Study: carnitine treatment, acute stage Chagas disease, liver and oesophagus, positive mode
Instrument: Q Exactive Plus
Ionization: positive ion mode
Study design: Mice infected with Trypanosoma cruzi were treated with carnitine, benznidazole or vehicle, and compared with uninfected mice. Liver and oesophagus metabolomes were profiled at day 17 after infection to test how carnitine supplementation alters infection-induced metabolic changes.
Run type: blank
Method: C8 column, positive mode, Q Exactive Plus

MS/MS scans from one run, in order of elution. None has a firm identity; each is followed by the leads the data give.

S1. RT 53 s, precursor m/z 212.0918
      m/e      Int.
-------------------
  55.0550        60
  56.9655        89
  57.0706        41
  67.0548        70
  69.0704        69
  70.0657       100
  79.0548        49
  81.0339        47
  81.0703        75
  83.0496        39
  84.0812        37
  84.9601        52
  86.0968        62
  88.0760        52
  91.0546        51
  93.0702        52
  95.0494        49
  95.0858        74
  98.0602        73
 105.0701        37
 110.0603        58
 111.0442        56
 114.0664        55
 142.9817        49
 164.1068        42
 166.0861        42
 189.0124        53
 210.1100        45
The ion is C10H14NO4+. A better scan would help confirm this.
Structure candidates for C10H13NO4 [M+H]+, most likely first: CC12C(=O)N(O)C(=O)C1(C)C1CCC2O1: 6%; Farinomalein, CC(C)C1=CC(=O)N(CCC(=O)O)C1=O: 4%; something else: 90%

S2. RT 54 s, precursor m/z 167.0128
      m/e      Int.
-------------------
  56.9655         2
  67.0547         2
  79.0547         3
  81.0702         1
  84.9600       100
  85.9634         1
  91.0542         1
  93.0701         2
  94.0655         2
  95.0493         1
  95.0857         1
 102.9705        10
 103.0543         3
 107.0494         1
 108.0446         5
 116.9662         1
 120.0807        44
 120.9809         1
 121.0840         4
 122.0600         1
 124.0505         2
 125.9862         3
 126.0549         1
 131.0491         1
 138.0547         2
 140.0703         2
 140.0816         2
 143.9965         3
Likely calcium adduct ion: CaC5H7N2O2+.

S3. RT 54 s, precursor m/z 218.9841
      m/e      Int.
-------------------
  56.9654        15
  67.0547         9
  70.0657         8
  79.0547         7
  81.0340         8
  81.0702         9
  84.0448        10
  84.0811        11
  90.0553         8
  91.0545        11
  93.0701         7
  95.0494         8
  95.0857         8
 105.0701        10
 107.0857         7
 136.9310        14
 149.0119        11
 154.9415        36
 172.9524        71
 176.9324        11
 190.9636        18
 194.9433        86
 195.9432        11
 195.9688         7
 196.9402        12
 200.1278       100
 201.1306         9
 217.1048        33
Likely inorganic or metal-containing ion. A better scan would help confirm this.

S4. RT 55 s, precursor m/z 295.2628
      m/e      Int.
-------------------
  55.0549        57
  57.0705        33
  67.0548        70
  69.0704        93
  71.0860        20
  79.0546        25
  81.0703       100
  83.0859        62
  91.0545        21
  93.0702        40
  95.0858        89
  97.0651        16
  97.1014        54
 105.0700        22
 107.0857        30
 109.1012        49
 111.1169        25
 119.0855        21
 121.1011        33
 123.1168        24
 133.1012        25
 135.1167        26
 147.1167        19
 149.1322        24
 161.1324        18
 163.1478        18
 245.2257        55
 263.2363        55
Assigned ions: 95.0858 C7H11+, 81.0703 C6H9+, 69.0704 C5H9+, 67.0548 C5H7+. Tentatively the lipid FA 18:1;O methyl ester (C19H36O3, [M+H-H2O]+).

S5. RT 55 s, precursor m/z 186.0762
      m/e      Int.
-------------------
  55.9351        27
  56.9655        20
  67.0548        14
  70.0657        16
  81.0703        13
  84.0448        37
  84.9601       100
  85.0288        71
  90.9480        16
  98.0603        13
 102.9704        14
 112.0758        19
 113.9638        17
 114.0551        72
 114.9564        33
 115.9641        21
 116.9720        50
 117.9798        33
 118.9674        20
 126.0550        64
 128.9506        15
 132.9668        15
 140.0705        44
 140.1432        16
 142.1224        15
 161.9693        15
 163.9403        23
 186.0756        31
Ion formula probably C8H12NO4+. Much of the strong signal is not assigned to this ion.

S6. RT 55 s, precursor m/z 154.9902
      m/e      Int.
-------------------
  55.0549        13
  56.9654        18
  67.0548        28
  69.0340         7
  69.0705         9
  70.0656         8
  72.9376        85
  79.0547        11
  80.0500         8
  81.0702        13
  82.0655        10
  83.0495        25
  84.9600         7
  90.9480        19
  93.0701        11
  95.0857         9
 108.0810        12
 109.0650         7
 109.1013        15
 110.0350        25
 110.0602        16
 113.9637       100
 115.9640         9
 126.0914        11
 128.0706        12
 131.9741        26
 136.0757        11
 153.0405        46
Likely iron adduct ion: FeC4H7N2O+.

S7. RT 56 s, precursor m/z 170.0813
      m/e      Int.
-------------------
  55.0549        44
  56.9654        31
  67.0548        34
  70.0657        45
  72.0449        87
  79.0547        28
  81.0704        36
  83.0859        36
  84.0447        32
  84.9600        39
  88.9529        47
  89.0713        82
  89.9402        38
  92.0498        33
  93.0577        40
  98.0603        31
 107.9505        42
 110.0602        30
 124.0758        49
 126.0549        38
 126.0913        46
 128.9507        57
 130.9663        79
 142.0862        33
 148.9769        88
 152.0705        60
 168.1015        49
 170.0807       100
C8H12NO3+; most likely C8H11NO3 as [M+H]+. No structure assigned.

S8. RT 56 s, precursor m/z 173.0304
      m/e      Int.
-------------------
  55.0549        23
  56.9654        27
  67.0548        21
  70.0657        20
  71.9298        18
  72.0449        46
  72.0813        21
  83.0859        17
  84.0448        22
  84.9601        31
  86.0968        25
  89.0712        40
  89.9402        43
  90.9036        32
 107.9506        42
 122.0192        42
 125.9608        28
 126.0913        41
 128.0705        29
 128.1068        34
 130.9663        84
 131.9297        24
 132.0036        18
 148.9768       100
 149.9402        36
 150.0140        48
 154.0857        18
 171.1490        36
Likely inorganic or metal-containing ion. A better scan would help confirm this.

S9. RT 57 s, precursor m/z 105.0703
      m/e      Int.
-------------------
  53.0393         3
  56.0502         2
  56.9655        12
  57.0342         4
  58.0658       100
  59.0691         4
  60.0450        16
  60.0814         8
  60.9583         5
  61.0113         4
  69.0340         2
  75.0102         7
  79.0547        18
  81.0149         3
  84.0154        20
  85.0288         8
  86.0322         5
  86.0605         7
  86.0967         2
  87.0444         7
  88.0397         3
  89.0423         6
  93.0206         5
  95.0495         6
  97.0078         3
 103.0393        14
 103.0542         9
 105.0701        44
Ion formula probably C8H9+. May be an in-source fragment. Much of the strong signal is not assigned to this ion.

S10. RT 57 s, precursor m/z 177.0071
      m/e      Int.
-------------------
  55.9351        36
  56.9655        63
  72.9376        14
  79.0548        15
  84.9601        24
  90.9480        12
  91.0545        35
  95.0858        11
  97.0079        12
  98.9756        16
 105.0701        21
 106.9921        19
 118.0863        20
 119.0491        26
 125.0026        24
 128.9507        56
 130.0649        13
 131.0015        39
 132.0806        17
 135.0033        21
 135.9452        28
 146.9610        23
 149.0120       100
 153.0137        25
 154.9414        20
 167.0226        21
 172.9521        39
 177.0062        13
Likely iron adduct ion: FeC2H9N4O2+.

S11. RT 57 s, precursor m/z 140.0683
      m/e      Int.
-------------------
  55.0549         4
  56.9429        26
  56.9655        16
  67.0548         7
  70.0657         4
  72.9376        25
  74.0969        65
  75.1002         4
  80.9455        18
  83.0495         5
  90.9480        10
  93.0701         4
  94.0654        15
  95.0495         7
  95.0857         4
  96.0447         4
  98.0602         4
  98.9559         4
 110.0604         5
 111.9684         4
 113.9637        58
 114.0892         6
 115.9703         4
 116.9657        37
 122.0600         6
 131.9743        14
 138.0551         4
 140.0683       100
Likely inorganic or metal-containing ion. A better scan would help confirm this.

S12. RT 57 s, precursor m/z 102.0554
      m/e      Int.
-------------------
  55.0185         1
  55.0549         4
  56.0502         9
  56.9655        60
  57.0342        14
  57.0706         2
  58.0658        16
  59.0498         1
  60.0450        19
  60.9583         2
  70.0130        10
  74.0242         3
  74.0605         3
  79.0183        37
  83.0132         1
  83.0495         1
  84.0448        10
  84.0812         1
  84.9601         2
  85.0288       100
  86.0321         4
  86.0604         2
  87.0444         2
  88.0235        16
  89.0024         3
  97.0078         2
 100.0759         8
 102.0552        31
Peaks explained: 85.0288 C4H5O2+, 60.0450 C2H6NO+. Ion formula probably C4H8NO2+.

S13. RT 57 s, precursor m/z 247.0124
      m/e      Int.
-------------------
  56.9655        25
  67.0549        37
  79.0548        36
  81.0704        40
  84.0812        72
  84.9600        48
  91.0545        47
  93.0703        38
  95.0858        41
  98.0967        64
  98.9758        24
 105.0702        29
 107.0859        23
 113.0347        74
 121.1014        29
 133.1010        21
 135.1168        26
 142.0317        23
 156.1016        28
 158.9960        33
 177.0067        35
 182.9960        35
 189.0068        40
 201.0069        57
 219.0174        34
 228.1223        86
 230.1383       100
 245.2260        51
Losses from the precursor: CO to 219.0174, CH2O2 to 201.0069, CH2O2 + H2O to 182.9960, C6H10O5 to 84.9600. Small ions: 113.0347 C4H5N2O2+, 67.0549 C5H7+.

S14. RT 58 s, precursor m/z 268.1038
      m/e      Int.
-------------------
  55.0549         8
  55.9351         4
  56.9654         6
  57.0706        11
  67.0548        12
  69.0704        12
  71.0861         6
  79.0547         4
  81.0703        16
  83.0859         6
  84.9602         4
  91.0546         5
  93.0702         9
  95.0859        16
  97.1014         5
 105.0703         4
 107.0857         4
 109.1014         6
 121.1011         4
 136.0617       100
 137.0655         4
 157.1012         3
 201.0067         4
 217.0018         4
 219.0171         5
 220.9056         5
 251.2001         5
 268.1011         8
Assigned ions: 95.0859 C7H11+, 81.0703 C6H9+, 69.0704 C5H9+, 67.0548 C5H7+. [M+H]+ of C10H13N5O4; probably Adenosine, Nc1ncnc2c1ncn2C1OC(CO)C(O)C1O or a near isomer. Likely class: Purine nucleosides.
Structure candidates for C10H13N5O4 [M+H]+, most likely first: Adenosine, Nc1ncnc2c1ncn2C1OC(CO)C(O)C1O: 37%; something else: 63%

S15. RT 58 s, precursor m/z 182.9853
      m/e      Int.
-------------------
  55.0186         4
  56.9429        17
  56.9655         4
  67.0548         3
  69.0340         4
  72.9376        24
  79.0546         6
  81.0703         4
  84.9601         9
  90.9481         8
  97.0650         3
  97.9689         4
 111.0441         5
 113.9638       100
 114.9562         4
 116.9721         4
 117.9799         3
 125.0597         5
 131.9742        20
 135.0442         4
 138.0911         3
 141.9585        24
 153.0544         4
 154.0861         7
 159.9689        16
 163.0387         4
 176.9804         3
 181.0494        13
Likely iron adduct ion: FeC5H7N2O2+.

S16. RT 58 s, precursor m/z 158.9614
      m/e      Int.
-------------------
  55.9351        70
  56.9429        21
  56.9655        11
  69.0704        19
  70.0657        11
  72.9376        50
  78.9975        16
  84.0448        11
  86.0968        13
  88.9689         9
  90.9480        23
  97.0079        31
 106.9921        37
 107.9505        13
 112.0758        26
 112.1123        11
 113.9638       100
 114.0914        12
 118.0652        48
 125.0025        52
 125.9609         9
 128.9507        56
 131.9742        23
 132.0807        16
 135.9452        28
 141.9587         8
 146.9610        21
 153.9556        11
Likely inorganic or metal-containing ion.

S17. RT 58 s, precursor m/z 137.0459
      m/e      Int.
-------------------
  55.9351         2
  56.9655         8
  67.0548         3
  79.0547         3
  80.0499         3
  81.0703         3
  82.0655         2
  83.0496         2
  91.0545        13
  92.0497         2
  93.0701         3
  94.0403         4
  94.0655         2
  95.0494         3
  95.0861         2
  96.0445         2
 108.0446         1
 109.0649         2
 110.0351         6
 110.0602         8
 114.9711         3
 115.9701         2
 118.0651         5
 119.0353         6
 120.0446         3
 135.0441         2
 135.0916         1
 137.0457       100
Fragments: 119.0353 C5H3N4+, 110.0351 C4H4N3O+, 94.0403 C4H4N3+. C5H5N4O+; most likely C5H4N4O as [M+H]+. No structure assigned.

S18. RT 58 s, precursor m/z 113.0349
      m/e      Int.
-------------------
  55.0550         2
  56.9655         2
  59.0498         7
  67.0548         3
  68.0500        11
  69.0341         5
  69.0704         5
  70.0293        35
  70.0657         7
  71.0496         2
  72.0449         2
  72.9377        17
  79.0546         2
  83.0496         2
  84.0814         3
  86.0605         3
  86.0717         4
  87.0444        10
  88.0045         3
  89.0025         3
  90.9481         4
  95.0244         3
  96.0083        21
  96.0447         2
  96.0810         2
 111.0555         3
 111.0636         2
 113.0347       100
Main product ions: 96.0083 C4H2NO2+, 95.0244 C4H3N2O+, 70.0293 C3H4NO+. Tentatively Uracil, O=c1cc[nH]c(=O)[nH]1 (C4H4N2O2, [M+H]+).

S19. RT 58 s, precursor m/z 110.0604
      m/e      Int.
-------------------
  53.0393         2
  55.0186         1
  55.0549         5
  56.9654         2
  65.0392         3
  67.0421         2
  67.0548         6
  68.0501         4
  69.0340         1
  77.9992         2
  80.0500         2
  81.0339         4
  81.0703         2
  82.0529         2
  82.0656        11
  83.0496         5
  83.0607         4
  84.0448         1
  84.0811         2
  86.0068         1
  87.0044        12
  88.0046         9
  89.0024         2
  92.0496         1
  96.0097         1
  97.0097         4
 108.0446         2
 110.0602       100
The ion is C6H8NO+. A better scan would help confirm this.
